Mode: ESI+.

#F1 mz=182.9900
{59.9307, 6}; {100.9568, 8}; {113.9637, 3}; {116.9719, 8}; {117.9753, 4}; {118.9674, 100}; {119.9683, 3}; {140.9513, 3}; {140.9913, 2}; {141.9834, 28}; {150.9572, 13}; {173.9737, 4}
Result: Likely inorganic or metal-containing ion. RT = 8.4 min

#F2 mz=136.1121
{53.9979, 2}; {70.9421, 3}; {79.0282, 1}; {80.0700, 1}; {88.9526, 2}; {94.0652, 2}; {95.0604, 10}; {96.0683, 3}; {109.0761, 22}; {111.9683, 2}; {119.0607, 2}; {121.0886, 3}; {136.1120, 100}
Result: Composition C9H14N+; not identified further. RT = 8.6 min

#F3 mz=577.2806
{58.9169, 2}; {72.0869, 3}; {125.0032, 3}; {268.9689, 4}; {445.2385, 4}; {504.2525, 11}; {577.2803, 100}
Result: Losses from the precursor: C5H8O4 to 445.2385. Ranked ion formulas (unconfirmed): C29H46NaO8S+ 0.36. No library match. RT = 8.4 min

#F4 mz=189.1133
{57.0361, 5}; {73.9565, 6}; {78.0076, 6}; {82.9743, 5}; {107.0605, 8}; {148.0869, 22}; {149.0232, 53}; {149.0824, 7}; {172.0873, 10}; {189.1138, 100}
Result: Composition C10H13N4+; not identified further. RT = 8.1 min

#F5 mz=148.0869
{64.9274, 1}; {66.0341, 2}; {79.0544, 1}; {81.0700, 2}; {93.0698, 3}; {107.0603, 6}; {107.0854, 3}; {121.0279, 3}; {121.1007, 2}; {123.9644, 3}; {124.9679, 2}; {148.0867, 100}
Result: Composition C8H10N3+; not identified further. This scan alone may not settle the call. RT = 8.3 min

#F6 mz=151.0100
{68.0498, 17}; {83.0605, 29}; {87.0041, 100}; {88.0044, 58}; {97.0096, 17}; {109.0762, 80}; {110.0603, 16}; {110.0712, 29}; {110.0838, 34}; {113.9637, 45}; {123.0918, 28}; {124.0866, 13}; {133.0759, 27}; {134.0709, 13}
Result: Formula: undetermined. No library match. RT = 8.5 min

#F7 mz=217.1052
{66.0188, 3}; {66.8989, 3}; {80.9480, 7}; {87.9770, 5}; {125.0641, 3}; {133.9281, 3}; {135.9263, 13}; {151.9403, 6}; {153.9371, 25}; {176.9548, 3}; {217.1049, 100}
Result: Likely inorganic or metal-containing ion. RT = 8.5 min

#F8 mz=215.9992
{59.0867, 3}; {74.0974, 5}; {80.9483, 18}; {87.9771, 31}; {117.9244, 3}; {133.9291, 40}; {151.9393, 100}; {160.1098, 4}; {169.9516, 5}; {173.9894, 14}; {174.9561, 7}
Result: Likely inorganic or metal-containing ion. RT = 8.2 min

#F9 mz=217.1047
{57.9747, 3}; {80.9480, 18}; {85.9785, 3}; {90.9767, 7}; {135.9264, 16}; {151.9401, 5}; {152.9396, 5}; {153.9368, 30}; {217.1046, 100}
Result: Likely inorganic or metal-containing ion. RT = 8.1 min

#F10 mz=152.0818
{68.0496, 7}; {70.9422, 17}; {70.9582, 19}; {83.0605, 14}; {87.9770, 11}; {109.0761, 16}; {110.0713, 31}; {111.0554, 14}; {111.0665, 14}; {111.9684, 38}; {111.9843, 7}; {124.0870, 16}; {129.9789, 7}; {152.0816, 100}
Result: Best ion formula, uncertain: C7H10N3O+. RT = 8.8 min

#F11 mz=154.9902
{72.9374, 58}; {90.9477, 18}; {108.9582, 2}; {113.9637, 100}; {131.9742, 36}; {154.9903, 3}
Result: Likely inorganic or metal-containing ion. RT = 8.2 min

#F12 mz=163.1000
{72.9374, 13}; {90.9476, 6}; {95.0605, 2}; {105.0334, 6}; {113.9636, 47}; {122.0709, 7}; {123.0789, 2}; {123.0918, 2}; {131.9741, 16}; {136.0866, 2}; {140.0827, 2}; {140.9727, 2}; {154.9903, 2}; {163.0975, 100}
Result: Formula: undetermined. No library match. RT = 8.5 min

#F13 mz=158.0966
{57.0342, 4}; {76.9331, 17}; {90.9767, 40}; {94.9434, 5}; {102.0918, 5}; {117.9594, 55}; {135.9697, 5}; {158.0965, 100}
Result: Likely inorganic or metal-containing ion. This scan alone may not settle the call. RT = 8.7 min

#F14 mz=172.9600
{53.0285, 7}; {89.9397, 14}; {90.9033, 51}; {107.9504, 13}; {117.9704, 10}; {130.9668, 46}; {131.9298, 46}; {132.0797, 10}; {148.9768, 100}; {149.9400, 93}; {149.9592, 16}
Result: Likely inorganic or metal-containing ion. RT = 8.4 min

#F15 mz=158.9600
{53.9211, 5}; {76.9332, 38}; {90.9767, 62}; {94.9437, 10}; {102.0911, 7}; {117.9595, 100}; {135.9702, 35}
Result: Likely inorganic or metal-containing ion. RT = 8.5 min

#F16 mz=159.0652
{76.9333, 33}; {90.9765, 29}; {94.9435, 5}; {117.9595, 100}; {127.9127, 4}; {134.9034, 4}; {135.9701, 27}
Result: Likely inorganic or metal-containing ion. RT = 8.3 min

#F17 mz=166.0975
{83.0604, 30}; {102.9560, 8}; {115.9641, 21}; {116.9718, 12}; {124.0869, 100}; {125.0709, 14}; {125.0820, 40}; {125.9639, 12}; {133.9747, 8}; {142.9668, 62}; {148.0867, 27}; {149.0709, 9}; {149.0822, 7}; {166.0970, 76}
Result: Ion C8H12N3O+, likely [M+H]+ of C8H11N3O; structure open. RT = 8.7 min.
Peak formulas, by exact mass: 166.0970 C8H12N3O+ precursor; 149.0709 C8H9N2O+ (NH3 lost); 148.0867 C8H10N3+ (H2O lost); 125.0709 C6H9N2O+ (C2H3N lost); 124.0869 C6H10N3+ (C2H2O lost); 83.0604 C4H7N2+ (C4H5NO lost)

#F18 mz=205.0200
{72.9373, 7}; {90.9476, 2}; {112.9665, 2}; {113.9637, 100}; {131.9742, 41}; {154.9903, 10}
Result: Likely inorganic or metal-containing ion. RT = 8.3 min

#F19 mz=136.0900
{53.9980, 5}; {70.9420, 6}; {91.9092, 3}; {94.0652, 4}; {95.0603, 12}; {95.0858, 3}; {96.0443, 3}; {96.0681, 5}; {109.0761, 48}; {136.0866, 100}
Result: Small ions: 95.0858 C7H11+. Formula: undetermined. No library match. RT = 8.2 min

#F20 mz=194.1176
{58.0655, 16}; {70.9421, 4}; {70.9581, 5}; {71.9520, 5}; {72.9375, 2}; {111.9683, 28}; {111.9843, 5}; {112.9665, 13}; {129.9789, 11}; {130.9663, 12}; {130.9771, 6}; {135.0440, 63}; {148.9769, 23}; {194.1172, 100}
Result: Ion C11H16NO2+, likely [M]+ of C11H16NO2; structure open. RT = 8.4 min

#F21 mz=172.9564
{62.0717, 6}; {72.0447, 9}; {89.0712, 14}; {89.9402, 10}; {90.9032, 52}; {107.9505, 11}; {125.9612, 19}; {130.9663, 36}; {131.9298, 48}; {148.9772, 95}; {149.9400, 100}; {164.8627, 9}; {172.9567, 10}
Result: Likely inorganic or metal-containing ion. RT = 8.6 min

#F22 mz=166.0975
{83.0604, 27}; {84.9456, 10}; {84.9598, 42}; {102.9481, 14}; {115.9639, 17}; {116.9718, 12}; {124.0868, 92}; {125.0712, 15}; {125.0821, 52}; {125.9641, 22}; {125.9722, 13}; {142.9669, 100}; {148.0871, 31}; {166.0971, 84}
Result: Ion C8H12N3O+, likely [M+H]+ of C8H11N3O; structure open. RT = 8.1 min

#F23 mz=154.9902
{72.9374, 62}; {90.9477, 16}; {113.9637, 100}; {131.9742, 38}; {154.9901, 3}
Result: Likely inorganic or metal-containing ion. RT = 8.8 min

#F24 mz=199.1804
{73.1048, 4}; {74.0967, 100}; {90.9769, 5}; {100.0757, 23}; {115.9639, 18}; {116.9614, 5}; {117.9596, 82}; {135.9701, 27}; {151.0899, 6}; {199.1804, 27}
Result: Ion C11H23N2O+, likely [M+H]+ of C11H22N2O; structure open. RT = 8.2 min

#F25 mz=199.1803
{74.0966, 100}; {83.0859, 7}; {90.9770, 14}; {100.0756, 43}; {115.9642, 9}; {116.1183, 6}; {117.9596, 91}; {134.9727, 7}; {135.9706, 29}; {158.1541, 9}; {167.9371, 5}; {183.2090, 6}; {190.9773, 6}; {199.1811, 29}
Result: Ion C11H23N2O+, likely [M+H]+ of C11H22N2O; structure open. Likely class: Organic carbonic acids and derivatives. RT = 8.6 min.
Possible structures for C11H22N2O [M+H]+ (probability): 49% 3-cyclohexyl-1,1-diethylurea, CCN(CC)C(=O)NC1CCCCC1; 51% something else
Peak formulas, by exact mass: 199.1811 C11H23N2O+ precursor; 158.1541 C9H20NO+ (C2H3N lost); 100.0756 C5H10NO+ (C6H13N lost); 83.0859 C6H11+; 74.0966 C4H12N+

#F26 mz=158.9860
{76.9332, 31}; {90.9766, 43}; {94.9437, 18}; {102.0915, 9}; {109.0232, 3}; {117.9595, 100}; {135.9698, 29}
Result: Likely inorganic or metal-containing ion. RT = 8.5 min

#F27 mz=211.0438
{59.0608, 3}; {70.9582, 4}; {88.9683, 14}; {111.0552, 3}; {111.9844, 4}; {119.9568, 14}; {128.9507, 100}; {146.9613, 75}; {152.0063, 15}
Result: Likely inorganic or metal-containing ion. RT = 8.2 min

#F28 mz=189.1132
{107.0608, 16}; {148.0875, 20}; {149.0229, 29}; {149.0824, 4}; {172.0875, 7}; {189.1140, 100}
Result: Composition C10H13N4+; not identified further. RT = 8.7 min.
Peak formulas, by exact mass: 189.1140 C10H13N4+ precursor; 172.0875 C10H10N3+ (NH3 lost); 149.0824 C7H9N4+ (C3H4 lost); 148.0875 C8H10N3+ (C2H3N lost); 107.0608 C6H7N2+ (C4H6N2 lost)

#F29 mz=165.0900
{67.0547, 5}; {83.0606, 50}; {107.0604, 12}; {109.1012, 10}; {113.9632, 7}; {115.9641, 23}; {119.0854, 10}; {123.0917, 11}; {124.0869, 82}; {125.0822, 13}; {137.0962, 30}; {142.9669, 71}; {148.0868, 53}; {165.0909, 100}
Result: Losses from the precursor: CO to 137.0962, CH2O2 to 119.0854. Small ions: 148.0868 C8H10N3+, 137.0962 C9H13O+, 124.0869 C6H10N3+, 123.0917 C7H11N2+, 119.0854 C9H11+, 109.1012 C8H13+, 107.0604 C6H7N2+, 67.0547 C5H7+. Formula: undetermined. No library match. RT = 8.5 min

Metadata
Sample origin: Rattus
MS platform: Q Exactive
Preparation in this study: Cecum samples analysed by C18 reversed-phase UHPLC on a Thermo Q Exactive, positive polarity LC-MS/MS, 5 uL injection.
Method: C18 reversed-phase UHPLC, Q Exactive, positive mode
Material: cecum
Title: SEED - Rat Cecum
MassIVE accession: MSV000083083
